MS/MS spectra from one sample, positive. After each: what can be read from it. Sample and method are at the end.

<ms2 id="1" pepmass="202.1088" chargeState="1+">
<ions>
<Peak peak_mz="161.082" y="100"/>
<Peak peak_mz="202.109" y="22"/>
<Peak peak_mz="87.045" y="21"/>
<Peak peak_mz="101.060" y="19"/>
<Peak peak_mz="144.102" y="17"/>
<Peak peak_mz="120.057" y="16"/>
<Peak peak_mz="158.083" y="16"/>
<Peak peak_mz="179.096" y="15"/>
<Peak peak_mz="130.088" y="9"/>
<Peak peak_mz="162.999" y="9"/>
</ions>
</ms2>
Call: The ion is C10H12N5+. This scan alone may not settle the call. Eluted at 6.5 min.

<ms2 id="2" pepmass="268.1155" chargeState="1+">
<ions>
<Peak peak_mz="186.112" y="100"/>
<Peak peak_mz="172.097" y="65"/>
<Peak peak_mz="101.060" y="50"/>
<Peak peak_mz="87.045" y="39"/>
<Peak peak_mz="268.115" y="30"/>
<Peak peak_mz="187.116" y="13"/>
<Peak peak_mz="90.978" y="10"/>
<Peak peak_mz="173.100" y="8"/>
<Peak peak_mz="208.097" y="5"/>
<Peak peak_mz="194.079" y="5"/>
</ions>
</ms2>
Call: Ion C11H19NNaO5+, likely [M+Na]+ of C11H19NO5; structure open. Likely class: Carboxylic acids and derivatives. This ion alone may not settle the call. Confidence 0.85. Eluted at 6.5 min.

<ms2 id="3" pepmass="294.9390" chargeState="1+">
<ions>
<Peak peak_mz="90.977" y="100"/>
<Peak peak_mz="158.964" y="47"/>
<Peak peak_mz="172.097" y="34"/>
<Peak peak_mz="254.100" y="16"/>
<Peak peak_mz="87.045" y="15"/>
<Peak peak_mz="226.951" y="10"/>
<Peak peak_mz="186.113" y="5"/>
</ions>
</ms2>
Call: Likely inorganic or metal-containing ion. Confidence 0.80. Eluted at 6.5 min.

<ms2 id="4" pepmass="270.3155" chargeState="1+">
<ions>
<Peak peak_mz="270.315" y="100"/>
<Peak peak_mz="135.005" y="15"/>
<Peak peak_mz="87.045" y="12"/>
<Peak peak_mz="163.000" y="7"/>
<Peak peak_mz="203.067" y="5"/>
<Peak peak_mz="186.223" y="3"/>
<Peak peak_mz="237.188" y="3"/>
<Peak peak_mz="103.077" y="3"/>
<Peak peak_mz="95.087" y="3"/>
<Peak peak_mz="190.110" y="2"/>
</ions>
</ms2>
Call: The ion is C18H40N+. This scan alone may not settle the call. Eluted at 6.5 min.

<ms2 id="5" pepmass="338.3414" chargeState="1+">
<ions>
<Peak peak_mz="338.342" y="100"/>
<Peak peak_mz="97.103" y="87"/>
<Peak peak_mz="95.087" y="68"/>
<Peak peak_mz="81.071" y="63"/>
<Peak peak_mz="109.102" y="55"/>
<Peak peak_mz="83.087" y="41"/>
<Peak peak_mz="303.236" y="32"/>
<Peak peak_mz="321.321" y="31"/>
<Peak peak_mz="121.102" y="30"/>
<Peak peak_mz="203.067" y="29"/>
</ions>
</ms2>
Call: Ion C22H44NO+, likely [M+H]+ of C22H43NO; structure open. Likely class: Fatty Acyls. Confidence 0.94. Eluted at 6.5 min.

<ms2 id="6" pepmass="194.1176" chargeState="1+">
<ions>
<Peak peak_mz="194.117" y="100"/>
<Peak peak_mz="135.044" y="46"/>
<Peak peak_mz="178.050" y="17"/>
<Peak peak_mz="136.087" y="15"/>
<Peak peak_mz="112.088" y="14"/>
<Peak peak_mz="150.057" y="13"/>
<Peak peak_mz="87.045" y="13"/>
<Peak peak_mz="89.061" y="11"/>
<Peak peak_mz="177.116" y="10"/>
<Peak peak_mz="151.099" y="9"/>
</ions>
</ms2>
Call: Precursor loses C3H9N to 135.044. Ion formula probably C11H16NO2+. Confidence 0.79. Eluted at 6.5 min.

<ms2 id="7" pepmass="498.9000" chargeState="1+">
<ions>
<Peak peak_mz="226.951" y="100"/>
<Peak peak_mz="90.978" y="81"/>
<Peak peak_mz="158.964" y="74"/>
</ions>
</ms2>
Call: Probably not a sample metabolite as such: salt cluster ion, C7H3O10F6Na6+. Confidence 0.96. Eluted at 6.5 min.

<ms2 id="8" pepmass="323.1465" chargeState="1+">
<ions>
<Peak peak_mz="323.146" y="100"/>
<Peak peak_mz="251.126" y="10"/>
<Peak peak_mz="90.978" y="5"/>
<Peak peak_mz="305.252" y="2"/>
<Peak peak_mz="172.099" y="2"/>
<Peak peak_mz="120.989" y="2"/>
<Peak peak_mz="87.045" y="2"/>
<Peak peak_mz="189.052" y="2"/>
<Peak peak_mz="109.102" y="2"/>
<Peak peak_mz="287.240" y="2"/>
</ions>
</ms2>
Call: Ion formula probably C15H24NaO6+. This scan alone may not settle the call. Eluted at 6.5 min.

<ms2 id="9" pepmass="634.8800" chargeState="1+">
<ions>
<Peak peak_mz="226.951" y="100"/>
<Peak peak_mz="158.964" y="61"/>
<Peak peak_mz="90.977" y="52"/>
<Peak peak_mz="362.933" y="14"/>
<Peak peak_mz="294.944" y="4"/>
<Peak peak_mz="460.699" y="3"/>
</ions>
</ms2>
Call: Likely inorganic or metal-containing ion. Confidence 0.80. Eluted at 6.5 min.

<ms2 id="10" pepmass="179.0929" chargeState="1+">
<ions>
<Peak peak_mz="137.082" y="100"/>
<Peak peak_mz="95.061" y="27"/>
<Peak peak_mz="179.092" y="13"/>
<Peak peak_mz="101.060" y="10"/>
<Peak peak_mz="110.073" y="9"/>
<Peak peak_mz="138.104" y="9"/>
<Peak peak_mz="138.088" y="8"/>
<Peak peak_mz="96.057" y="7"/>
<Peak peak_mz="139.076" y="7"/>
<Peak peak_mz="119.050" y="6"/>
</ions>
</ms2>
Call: Precursor loses C2H2O to 137.082. Ion C8H11N4O+, likely [M+H]+ of C8H10N4O; structure open. Confidence 0.81. Eluted at 6.6 min.

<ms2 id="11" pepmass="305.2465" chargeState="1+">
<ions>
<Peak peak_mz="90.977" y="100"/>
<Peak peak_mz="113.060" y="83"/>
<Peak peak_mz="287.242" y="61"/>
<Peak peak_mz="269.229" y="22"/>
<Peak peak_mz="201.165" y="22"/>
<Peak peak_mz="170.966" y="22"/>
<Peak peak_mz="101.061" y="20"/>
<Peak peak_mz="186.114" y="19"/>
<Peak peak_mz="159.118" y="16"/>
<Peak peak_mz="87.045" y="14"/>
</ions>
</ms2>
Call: Low-mass fragments fit 159.118 C12H15+, 101.061 C5H9O2+. Eluted at 6.6 min.

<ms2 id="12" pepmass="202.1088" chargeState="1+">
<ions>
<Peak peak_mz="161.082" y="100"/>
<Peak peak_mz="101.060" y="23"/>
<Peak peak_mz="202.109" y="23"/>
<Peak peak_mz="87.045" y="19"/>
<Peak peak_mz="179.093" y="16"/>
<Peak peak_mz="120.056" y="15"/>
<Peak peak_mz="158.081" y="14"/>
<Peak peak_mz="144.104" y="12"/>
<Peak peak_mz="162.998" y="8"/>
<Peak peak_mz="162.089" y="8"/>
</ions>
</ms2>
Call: The ion is C10H12N5+. This scan alone may not settle the call. Confidence 0.96. Eluted at 6.6 min.

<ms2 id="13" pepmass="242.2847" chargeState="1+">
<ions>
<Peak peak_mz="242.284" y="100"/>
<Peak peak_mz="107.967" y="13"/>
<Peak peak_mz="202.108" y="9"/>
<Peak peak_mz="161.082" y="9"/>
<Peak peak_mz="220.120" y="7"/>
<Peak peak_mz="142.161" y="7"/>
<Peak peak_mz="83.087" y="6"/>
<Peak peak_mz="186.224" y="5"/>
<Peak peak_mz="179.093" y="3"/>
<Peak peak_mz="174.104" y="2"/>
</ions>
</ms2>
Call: Precursor loses C4H8 to 186.224. Ion formula probably C16H36N+. Eluted at 6.6 min.

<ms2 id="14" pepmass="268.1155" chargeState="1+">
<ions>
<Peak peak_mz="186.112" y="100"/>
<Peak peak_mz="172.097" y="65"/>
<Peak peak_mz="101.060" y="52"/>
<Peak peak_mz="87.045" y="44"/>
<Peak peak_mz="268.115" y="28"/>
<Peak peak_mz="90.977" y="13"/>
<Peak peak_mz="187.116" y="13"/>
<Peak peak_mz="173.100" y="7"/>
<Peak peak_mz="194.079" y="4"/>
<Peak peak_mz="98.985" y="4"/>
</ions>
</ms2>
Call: Ion C11H19NNaO5+, likely [M+Na]+ of C11H19NO5; structure open. Likely class: Carboxylic acids and derivatives. This ion alone may not settle the call. Confidence 0.85. Eluted at 6.6 min.

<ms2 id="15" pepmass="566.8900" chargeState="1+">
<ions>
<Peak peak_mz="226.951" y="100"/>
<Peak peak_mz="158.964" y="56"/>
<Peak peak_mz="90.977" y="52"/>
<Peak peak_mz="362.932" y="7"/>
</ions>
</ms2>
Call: Likely inorganic or metal-containing ion. Confidence 0.80. Eluted at 6.6 min.

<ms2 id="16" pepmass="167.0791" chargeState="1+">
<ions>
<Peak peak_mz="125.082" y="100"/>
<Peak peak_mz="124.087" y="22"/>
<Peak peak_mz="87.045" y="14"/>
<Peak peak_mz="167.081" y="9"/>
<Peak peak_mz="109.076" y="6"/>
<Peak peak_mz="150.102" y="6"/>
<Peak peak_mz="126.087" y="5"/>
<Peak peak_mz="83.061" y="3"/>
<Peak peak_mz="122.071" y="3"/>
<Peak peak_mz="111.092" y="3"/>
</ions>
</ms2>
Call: Low-mass fragments fit 125.082 C5H9N4+, 87.045 C4H7O2+. Eluted at 6.6 min.

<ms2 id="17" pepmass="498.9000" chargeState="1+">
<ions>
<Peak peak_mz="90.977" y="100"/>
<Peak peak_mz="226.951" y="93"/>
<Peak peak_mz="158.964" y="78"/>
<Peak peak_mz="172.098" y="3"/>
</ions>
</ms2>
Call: Probably not a sample metabolite as such: salt cluster ion, C7H3O10F6Na6+. Confidence 0.96. Eluted at 6.6 min.

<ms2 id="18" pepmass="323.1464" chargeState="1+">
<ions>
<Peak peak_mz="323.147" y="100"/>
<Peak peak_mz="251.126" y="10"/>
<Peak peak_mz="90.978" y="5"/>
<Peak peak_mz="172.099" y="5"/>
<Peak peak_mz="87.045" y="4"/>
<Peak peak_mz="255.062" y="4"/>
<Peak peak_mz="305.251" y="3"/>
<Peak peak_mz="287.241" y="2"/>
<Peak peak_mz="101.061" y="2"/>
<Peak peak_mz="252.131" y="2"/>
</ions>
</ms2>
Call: Ion formula probably C15H24NaO6+. This scan alone may not settle the call. Eluted at 6.6 min.

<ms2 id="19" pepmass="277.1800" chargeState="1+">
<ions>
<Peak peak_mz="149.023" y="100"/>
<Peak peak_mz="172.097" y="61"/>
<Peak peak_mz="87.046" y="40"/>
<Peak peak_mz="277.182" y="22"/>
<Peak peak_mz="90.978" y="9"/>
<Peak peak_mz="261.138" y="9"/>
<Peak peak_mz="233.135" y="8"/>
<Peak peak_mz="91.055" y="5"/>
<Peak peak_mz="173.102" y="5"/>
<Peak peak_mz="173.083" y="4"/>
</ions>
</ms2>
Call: The ion is C17H25O3+. Eluted at 6.6 min.

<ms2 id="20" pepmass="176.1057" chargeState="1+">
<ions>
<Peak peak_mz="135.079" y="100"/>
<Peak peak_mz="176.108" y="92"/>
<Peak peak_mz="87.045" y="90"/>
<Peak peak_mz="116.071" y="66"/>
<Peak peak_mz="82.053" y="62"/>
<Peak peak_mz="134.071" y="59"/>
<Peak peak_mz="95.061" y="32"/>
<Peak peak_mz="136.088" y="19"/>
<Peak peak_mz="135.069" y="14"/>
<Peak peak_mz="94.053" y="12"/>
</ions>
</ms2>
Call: Low-mass fragments fit 134.071 C7H8N3+. Eluted at 6.6 min.

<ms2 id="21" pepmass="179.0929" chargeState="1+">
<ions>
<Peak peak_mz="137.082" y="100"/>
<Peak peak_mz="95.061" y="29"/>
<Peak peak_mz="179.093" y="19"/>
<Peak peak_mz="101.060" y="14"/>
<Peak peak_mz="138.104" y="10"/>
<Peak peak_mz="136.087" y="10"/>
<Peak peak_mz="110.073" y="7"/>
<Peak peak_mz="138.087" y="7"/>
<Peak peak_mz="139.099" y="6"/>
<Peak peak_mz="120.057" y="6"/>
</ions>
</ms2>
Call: Precursor loses C2H2O to 137.082. Ion C8H11N4O+, likely [M+H]+ of C8H10N4O; structure open. Confidence 0.82. Eluted at 6.6 min.

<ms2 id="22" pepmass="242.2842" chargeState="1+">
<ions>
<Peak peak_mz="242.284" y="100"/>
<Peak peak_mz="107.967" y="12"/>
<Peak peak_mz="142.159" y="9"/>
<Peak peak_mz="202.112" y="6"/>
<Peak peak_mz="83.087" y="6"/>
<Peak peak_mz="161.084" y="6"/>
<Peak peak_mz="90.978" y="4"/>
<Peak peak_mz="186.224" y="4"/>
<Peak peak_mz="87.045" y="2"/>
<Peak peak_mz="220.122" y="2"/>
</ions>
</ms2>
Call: Precursor loses C4H8 to 186.224. Ion formula probably C16H36N+. Eluted at 6.7 min.

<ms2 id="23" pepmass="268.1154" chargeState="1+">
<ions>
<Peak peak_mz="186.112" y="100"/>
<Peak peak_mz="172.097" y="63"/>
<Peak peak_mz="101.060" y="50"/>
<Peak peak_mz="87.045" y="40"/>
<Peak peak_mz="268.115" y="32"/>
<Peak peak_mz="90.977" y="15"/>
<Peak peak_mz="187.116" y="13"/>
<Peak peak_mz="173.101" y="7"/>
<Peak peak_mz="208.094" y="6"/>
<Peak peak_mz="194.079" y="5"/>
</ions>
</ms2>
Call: Ion C11H19NNaO5+, likely [M+Na]+ of C11H19NO5; structure open. Likely class: Carboxylic acids and derivatives. This ion alone may not settle the call. Confidence 0.85. Eluted at 6.7 min.

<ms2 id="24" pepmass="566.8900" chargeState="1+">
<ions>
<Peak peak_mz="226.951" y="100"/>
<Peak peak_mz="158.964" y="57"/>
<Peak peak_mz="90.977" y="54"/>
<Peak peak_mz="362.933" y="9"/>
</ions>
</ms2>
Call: Likely inorganic or metal-containing ion. Confidence 0.80. Eluted at 6.7 min.

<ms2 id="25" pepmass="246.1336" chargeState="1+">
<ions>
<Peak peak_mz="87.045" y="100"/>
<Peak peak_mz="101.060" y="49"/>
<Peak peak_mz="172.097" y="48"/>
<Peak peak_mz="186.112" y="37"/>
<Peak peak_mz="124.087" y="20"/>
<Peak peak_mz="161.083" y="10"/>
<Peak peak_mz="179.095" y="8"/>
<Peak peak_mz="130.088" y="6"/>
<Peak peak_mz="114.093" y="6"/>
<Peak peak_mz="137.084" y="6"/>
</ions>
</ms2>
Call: Precursor loses C2H4O2 to 186.112. Low-mass fragments fit 124.087 C6H10N3+, 114.093 C6H12NO+, 101.060 C5H9O2+, 87.045 C4H7O2+. Eluted at 6.7 min.

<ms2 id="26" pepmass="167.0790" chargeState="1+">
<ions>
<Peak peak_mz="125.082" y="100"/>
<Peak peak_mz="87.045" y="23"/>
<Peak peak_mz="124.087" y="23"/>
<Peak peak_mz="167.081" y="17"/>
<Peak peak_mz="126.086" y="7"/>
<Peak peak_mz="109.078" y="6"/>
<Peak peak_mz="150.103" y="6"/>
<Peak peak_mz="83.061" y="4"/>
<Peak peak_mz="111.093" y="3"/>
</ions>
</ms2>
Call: Low-mass fragments fit 125.082 C5H9N4+, 87.045 C4H7O2+. Eluted at 6.7 min.

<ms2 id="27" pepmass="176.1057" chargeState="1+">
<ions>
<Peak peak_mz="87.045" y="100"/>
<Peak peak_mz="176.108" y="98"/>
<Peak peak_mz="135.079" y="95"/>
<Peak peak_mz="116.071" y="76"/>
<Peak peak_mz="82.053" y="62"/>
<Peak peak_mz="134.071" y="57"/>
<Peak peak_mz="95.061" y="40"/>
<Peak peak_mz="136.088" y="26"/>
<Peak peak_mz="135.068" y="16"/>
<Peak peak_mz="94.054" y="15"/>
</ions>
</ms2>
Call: Ion formula probably C11H14NO+. Eluted at 6.7 min.

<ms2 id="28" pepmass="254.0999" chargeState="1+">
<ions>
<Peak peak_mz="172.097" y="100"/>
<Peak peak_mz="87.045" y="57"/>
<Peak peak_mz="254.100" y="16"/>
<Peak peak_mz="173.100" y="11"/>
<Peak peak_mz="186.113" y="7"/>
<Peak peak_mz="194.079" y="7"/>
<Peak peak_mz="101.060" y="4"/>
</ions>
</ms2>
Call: [M+Na]+ of C10H17NO5; best candidate, uncertain: 2-[acetyl(2-acetyloxyethyl)amino]ethyl acetate, CC(=O)OCCN(CCOC(C)=O)C(C)=O. Likely class: Carboxylic acids and derivatives. Confidence 0.65. Eluted at 6.7 min.
Possible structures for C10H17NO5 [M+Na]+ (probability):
  0.65 2-[acetyl(2-acetyloxyethyl)amino]ethyl acetate, CC(=O)OCCN(CCOC(C)=O)C(C)=O
  0.35 something else

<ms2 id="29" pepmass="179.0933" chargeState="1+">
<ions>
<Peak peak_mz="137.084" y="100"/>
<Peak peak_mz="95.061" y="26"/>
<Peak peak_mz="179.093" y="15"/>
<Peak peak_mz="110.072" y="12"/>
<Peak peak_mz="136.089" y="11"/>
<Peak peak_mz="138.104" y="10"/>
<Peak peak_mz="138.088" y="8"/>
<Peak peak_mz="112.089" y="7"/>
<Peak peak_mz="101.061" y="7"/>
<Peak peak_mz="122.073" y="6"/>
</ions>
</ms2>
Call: Precursor loses C2H2O to 137.084, HNCO to 136.089. Ion formula probably C8H11N4O+. This spectrum alone may not be enough to confirm it. Eluted at 6.8 min.

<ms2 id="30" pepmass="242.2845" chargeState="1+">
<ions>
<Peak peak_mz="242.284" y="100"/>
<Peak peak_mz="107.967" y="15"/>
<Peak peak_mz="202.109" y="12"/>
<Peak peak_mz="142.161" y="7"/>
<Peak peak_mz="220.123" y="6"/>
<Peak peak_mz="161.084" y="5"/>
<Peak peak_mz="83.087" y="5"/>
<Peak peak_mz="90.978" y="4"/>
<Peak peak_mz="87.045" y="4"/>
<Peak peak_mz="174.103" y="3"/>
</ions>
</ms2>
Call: Ion formula probably C16H36N+. Eluted at 6.8 min.

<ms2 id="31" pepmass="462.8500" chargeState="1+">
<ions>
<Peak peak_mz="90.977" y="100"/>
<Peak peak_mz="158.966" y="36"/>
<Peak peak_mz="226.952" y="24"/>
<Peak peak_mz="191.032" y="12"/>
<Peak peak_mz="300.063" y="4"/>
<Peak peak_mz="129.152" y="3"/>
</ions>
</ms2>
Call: Probably not a sample metabolite as such: salt cluster ion, C4H8O10Cl2Na6K+. Confidence 0.87. Eluted at 6.8 min.

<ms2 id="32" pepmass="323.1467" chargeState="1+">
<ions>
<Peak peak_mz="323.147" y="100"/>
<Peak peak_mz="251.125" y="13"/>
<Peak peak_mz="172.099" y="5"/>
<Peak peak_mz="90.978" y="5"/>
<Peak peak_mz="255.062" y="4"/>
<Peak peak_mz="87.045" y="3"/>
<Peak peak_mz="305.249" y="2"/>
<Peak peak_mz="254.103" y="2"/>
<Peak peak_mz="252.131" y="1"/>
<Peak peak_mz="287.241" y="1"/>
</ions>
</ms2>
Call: Ion formula probably C15H24NaO6+. This scan alone may not settle the call. Eluted at 6.8 min.

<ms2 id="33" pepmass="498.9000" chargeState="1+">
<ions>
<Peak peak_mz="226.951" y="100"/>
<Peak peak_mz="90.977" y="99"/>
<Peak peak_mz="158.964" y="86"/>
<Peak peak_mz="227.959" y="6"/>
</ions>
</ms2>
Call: Probably not a sample metabolite as such: salt cluster ion, C7H3O10F6Na6+. Confidence 0.96. Eluted at 6.8 min.

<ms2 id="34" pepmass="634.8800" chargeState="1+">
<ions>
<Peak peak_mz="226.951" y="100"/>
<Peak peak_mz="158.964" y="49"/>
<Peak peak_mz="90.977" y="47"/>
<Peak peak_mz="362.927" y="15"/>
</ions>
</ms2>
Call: Likely inorganic or metal-containing ion. Confidence 0.80. Eluted at 6.8 min.

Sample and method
MS platform: Q-Exactive
Run details: method: Q-Exactive LC-MS/MS; run type: blank
Title: 3D-Maize I
Accession: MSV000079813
